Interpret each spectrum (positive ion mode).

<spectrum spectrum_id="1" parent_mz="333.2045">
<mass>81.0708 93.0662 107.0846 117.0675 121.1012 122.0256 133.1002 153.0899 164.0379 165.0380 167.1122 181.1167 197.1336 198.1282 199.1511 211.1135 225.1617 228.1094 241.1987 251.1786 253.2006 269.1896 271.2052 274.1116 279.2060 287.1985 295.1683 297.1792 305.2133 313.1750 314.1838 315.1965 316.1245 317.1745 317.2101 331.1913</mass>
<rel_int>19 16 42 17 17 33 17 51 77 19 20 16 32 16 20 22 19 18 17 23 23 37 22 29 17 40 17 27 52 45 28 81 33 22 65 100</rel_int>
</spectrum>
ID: Ion formula C20H29O4+; adduct and structure open. This scan alone may not settle the call. tR 229 s.

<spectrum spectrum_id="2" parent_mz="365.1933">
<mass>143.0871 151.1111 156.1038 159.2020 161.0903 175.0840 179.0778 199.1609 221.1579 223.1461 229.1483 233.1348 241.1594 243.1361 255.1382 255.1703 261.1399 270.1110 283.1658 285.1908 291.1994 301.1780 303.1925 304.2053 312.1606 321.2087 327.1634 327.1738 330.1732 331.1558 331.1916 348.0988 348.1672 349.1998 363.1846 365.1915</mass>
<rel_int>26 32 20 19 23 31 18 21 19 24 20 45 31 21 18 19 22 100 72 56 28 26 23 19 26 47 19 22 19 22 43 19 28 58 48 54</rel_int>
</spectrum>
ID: Mass differences fit NH3 to 348.1672, CH2O2 + H2O to 301.1780. tR 229 s.

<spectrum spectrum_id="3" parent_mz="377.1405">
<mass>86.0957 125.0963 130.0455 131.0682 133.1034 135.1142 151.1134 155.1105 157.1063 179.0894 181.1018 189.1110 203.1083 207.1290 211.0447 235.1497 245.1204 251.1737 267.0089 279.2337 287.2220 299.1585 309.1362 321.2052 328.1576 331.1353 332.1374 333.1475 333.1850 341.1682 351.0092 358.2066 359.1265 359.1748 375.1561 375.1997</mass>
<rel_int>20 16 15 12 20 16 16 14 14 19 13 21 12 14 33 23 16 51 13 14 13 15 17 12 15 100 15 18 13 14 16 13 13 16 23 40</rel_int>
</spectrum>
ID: Mass differences fit CH2O2 to 331.1353. By mass alone: 125.0963 C8H13O+. tR 229 s.

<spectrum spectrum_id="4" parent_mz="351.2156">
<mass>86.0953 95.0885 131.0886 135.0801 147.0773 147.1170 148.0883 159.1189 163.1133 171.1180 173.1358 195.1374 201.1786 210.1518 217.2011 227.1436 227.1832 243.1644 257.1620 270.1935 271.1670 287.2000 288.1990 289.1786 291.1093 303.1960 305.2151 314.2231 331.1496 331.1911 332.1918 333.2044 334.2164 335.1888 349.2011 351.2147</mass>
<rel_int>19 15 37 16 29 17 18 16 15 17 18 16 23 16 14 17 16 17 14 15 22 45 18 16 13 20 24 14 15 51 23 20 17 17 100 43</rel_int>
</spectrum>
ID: Mass differences fit H2O to 333.2044, CH2O2 + H2O to 287.2000. By mass alone: 147.1170 C11H15+, 135.0801 C9H11O+. tR 229 s.

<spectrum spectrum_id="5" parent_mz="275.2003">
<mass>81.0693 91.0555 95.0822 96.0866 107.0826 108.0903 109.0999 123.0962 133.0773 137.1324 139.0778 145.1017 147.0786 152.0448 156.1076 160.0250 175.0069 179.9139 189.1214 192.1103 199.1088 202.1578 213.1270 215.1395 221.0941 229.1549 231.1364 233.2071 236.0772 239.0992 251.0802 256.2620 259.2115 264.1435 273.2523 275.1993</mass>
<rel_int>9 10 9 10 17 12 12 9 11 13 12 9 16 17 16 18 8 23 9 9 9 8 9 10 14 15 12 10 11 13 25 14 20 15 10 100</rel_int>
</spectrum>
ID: Ion formula probably C18H27O2+. The call may need more than this one scan. Some main peaks are unassigned, so the spectrum may be mixed. tR 231 s.

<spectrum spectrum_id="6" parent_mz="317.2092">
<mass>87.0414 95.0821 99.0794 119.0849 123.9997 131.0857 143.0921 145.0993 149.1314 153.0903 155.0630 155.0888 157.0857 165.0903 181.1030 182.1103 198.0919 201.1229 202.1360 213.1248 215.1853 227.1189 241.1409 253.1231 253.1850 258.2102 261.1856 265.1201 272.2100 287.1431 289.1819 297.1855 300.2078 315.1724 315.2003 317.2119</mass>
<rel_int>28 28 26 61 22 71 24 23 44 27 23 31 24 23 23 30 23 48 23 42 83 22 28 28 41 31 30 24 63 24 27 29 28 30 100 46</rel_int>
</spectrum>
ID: Ion formula probably C18H30NaO3+. Another ion of the same compound would help confirm this. tR 232 s.

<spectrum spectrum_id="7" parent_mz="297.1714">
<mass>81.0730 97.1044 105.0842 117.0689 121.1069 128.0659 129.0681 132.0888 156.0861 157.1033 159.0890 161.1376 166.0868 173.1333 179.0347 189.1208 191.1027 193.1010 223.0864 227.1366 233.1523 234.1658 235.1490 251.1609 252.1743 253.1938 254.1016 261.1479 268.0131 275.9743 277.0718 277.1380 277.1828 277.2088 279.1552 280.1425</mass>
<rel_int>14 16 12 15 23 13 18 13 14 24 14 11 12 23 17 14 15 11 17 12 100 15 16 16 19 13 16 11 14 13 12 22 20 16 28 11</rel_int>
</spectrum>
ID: Unknown. tR 233 s.

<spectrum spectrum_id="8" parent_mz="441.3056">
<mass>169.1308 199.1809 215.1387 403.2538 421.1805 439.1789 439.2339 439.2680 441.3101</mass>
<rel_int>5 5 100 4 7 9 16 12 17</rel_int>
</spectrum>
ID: Likely formula C22H40N4O5 ([M+H]+, ion C22H41N4O5+). Likely class: Polypeptides. This scan alone may not settle the call. tR 233 s.
Candidates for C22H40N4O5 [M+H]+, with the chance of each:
CCC(C)C(NC(=O)C(N)CC(C)C)C(=O)N1CCCC1C(=O)NC(C(=O)O)C(C)C (in silico), p=0.04
CC(C)CC(N)C(=O)NC(CC(C)C)C(=O)N1CCCC1C(=O)NC(C(=O)O)C(C)C (in silico), p=0.04
CCC(C)C(N)C(=O)NC(C(=O)N1CCCC1C(=O)NC(C(=O)O)C(C)C)C(C)CC (in silico), p=0.03
not listed, p=0.89
Annotated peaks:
199.1809 C11H23N2O+
215.1387 C10H19N2O3+
441.3101 precursor

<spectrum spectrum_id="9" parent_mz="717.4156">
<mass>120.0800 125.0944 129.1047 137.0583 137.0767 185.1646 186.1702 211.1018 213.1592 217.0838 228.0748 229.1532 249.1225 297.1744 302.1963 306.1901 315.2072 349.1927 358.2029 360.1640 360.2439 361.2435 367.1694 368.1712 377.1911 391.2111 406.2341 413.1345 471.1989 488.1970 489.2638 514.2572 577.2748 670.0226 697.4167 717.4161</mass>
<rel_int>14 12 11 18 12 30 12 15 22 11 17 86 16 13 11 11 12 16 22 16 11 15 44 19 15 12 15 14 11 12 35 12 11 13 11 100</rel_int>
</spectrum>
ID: Ion formula probably C36H57N6O9+. This scan alone may not settle the call. tR 233 s.
Annotated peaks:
120.0800 C8H10N+
137.0583 C6H7N3O+•
185.1646 C10H21N2O+
213.1592 C11H21N2O2+
217.0838 C9H9N6O+
249.1225 C13H17N2O3+
306.1901 C14H28NO6+
315.2072 C19H27N2O2+
358.2029 C22H24N5+
360.2439 C24H30N3+
361.2435 C16H33N4O5+
367.1694 C26H23O2+
391.2111 C22H31O6+
406.2341 C21H32N3O5+
413.1345 C21H21N2O7+
471.1989 C22H27N6O6+
514.2572 C29H38O8+•
577.2748 C27H39N5O9+•
717.4161 precursor

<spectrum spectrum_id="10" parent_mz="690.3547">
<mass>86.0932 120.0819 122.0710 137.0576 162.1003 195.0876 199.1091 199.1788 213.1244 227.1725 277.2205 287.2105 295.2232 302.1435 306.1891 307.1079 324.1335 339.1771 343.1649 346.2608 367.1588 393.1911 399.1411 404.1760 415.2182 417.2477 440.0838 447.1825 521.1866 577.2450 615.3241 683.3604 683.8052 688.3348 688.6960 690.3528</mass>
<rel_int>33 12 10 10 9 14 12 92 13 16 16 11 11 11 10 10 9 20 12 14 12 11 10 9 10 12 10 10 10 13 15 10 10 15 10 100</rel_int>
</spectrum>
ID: Mass differences fit C2H5NO2 to 615.3241. By mass alone: 122.0710 C6H8N3+. tR 234 s.

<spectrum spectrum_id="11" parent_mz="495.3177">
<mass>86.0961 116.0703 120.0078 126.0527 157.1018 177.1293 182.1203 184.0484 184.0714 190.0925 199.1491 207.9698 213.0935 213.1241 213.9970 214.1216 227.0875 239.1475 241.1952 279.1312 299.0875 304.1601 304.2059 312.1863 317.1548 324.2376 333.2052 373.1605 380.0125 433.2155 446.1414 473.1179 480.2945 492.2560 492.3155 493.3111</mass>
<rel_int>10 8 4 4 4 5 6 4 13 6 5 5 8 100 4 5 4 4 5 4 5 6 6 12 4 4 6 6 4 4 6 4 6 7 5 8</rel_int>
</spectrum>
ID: By mass alone: 116.0703 C5H10NO2+, 86.0961 C5H12N+. tR 235 s.

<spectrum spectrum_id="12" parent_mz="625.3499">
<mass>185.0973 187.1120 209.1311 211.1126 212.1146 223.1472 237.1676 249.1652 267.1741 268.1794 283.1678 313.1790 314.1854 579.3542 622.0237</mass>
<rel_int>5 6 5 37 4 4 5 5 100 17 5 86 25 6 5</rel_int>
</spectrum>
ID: Ion formula probably C40H49O6+. tR 237 s.
Annotated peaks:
187.1120 C13H15O+
211.1126 C15H15O+
223.1472 C17H19+
267.1741 C19H23O+
313.1790 C20H25O3+

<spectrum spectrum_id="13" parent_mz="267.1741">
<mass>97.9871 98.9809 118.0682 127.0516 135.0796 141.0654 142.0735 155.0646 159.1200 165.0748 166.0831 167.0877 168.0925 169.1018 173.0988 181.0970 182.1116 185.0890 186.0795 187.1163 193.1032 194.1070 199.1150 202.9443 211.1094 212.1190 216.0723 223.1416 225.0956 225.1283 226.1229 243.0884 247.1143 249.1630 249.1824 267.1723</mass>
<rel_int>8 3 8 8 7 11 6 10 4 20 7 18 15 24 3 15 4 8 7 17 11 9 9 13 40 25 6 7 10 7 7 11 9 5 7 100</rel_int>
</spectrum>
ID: Mass differences fit H2O to 249.1630, C3H6 to 225.1283. tR 237 s.

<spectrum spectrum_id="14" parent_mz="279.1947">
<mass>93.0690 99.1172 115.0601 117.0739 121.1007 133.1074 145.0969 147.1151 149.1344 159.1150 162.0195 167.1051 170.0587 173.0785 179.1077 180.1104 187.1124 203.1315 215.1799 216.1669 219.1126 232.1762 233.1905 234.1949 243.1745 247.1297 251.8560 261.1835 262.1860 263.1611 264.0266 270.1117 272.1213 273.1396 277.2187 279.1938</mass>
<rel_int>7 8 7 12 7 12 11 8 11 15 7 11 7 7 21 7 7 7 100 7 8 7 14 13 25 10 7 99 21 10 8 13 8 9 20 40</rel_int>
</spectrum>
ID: Ion formula C17H27O3+; adduct and structure open. tR 240 s.

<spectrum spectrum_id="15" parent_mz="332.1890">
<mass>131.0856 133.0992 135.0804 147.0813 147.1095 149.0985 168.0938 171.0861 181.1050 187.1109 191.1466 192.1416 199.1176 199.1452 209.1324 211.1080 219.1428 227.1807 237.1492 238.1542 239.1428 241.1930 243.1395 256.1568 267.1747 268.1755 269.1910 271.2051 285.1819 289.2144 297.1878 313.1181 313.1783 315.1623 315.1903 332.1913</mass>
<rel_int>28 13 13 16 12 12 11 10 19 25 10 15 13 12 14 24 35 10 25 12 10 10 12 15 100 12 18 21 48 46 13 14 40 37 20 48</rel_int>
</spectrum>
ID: Ion formula probably C16H30NO4S+. This scan alone may not settle the call. tR 240 s.

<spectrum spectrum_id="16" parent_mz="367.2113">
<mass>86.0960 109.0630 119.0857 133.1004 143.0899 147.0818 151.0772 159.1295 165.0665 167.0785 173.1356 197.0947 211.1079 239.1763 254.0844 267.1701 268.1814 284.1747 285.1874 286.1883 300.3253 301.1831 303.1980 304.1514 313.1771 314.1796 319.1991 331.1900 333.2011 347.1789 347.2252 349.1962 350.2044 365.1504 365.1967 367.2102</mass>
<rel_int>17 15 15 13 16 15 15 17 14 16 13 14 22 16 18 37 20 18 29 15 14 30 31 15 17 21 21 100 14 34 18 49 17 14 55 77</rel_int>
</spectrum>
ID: Mass differences fit 2 H2O to 331.1900. By mass alone: 119.0857 C9H11+, 86.0960 C5H12N+. tR 240 s.

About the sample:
Sample origin: Mus musculus
MS platform: maXis
This injection: genotype: Cd8a knockout; method: reverse phase C18, ESI positive, maXis Impact HD; extract: ethanol-water (9:1); treatment: high-fat diet; time: 4 months; material: feces; strain: FVB; antibiotics: none; health: FVB NASH driven HCC, CD8ko
Data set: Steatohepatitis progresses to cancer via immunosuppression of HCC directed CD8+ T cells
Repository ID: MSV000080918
